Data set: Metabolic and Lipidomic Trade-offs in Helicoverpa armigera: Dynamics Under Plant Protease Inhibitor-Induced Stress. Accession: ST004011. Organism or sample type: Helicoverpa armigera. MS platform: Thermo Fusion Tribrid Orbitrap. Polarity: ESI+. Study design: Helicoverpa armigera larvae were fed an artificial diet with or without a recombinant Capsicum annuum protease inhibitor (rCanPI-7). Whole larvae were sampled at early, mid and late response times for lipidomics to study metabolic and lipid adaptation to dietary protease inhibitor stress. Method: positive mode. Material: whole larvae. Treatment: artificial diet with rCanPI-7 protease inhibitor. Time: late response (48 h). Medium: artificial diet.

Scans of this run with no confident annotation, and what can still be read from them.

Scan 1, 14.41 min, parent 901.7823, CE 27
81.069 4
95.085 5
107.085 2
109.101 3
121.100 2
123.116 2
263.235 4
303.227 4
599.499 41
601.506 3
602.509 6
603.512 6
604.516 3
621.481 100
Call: Ion formula probably C57H105O7+. Another ion of the same compound would help confirm this. The spectrum may be mixed.

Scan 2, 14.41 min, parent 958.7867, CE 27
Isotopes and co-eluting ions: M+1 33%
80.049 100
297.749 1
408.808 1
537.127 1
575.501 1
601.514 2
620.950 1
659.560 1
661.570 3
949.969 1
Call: Ion formula probably C62H104NO6+. This scan alone may not settle the call.

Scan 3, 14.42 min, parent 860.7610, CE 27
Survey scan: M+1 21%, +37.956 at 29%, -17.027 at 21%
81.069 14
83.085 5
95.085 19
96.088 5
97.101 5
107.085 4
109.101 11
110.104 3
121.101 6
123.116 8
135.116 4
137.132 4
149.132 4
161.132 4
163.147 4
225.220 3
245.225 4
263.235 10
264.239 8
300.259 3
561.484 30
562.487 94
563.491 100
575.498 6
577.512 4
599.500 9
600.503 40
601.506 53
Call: Composition C54H100NO6+; not identified further. What was isolated is the M+2 isotope of that ion.

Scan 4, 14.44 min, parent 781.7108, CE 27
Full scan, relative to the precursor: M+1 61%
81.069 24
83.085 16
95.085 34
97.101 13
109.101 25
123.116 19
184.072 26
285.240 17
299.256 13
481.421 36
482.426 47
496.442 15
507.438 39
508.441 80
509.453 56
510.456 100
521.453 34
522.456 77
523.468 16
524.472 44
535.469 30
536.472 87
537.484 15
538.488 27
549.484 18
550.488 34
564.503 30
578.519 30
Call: Composition C48H94NO6+; not identified further. What was isolated is the M+1 isotope of that ion.

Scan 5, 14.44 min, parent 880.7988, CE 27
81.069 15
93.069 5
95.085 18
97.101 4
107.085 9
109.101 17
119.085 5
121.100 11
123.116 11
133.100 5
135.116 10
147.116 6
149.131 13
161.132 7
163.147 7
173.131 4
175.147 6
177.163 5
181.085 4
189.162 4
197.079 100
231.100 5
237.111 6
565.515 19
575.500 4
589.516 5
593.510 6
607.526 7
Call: Low-mass fragments fit 109.101 C8H13+, 95.085 C7H11+, 81.069 C6H9+. The spectrum may be mixed.

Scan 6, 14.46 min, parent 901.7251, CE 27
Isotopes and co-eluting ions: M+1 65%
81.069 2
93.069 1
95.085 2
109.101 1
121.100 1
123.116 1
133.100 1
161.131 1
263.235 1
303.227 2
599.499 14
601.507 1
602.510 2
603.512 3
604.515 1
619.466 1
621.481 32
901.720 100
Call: Assigned ions: 603.512 C42H67O2+, 303.227 C18H32NaO2+, 95.085 C7H11+, 81.069 C6H9+. Ion formula probably C57H98NaO6+.

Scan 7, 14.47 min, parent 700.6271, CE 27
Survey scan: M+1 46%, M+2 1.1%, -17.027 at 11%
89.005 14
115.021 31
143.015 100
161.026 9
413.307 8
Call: Ion formula probably C42H86NO4S+. Another ion of the same compound would help confirm this.

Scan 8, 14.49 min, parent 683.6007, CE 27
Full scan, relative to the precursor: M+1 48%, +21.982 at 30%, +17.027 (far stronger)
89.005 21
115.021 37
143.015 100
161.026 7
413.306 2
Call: Main product ions: 161.026 C6H9O3S+, 143.015 C6H7O2S+, 115.021 C5H7OS+, 89.005 C3H5OS+. Likely formula C42H82O4S ([M+H]+, ion C42H83O4S+).
Possible structures for C42H82O4S [M+H]+ (probability): octadecyl 3-(3-octadecoxy-3-oxopropyl)sulfanylpropanoate, CCCCCCCCCCCCCCCCCCOC(=O)CCSCCC(=O)OCCCCCCCCCCCCCCCCCC, p=45% | CC(C)CCCCCCCCCCCCCCCOC(=O)CCSCCC(=O)OCCCCCCCCCCCCCCCC(C)C, p=4% | something else, p=51%

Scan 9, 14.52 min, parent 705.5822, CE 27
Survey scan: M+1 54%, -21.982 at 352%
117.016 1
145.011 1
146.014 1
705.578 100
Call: Ion formula probably C42H82NaO4S+. Another ion of the same compound would help confirm this.

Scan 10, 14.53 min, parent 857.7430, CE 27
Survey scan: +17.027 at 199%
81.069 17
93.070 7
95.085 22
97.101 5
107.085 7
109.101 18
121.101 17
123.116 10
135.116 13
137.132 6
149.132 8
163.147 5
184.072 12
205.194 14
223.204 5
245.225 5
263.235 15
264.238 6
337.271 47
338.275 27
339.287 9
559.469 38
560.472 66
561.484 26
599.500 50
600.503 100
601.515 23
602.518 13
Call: Composition C54H98NO6+; not identified further. Likely class: Glycerolipids. What was isolated is the M+1 isotope of that ion.

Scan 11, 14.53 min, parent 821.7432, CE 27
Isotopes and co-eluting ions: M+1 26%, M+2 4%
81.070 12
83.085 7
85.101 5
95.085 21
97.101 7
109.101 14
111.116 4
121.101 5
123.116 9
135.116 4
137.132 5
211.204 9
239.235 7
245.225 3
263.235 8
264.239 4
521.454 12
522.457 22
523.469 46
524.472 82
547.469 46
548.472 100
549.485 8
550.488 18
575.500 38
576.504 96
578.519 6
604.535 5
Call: Composition C51H98NO6+; not identified further. What was isolated is the M+1 isotope of that ion.

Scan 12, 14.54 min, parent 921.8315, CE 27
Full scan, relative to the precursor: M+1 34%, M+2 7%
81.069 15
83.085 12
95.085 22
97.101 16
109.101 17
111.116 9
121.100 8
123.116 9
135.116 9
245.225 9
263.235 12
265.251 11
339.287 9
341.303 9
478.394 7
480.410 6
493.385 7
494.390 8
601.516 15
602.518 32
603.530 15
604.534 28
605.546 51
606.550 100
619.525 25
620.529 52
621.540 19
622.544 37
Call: Composition C57H110NO7+; not identified further. What was isolated is the M+1 isotope of that ion.

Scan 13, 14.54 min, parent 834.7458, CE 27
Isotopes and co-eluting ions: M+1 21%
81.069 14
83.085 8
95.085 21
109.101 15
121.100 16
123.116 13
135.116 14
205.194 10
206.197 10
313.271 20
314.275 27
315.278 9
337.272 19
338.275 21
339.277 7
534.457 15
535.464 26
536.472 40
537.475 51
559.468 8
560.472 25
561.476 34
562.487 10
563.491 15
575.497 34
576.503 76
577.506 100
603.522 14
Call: Composition C52H98NO6+; not identified further. Likely class: Glycerolipids. What was isolated is the M+2 isotope of that ion.

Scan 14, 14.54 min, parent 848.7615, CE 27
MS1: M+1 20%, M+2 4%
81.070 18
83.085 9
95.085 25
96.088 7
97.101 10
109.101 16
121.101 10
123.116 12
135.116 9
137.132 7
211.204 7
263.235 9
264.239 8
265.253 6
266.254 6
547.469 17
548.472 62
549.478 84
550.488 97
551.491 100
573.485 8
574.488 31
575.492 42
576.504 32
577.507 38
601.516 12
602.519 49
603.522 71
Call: Composition C53H100NO6+; not identified further. What was isolated is the M+2 isotope of that ion.

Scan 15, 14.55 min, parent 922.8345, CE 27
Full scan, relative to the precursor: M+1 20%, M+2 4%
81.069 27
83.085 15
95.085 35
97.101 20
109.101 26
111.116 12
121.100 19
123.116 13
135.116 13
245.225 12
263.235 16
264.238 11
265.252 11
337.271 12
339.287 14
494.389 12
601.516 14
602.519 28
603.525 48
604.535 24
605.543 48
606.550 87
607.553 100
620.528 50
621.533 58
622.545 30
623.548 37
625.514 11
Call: Composition C57H110NO7+; not identified further. What was isolated is the M+2 isotope of that ion.
